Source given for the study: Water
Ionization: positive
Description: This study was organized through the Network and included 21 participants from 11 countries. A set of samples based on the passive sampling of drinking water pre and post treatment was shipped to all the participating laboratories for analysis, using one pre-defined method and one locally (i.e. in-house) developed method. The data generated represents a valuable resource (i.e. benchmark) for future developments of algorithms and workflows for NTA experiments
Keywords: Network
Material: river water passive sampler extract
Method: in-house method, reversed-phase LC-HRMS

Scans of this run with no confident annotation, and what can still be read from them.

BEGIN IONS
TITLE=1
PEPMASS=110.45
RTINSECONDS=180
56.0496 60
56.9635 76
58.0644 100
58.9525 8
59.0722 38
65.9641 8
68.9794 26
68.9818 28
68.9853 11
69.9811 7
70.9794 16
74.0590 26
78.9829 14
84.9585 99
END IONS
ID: Reads as inorganic or metal-containing ion. A better scan would help confirm this.

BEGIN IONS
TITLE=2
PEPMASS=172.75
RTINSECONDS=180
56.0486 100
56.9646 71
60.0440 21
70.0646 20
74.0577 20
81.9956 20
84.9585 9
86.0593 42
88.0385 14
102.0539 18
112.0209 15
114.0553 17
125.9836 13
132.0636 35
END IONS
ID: No annotation.

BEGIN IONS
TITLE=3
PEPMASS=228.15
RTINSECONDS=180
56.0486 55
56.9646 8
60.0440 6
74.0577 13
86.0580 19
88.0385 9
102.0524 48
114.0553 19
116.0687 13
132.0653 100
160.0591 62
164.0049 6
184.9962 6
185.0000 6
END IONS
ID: Not annotated.

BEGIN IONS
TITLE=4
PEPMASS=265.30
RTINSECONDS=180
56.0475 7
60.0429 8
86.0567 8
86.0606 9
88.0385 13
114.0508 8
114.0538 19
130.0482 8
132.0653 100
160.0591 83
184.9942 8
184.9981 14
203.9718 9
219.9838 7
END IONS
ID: Not annotated.

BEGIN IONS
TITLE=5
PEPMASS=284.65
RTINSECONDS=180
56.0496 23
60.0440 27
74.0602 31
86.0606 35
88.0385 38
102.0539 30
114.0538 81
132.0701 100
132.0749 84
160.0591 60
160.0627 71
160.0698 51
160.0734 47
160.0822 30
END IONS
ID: Fragments with one fitting formula: 74.0602 C3H8NO+, 60.0440 C2H6NO+, 56.0496 C3H6N+.

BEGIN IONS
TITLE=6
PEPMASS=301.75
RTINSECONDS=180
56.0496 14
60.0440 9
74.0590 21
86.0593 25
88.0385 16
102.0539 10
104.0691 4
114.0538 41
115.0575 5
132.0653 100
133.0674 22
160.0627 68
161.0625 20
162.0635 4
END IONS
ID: Fragments with one fitting formula: 60.0440 C2H6NO+, 56.0496 C3H6N+.

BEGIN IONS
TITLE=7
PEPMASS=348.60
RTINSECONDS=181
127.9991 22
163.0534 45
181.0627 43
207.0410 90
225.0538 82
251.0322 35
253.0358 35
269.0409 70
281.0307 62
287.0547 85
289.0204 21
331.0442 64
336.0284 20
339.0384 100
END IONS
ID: No confident match or formula.

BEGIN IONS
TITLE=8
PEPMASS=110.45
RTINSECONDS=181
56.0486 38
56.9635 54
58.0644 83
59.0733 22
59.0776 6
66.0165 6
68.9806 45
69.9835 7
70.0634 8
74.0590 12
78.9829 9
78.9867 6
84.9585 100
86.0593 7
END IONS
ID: Reads as inorganic or metal-containing ion. A better scan would help confirm this.
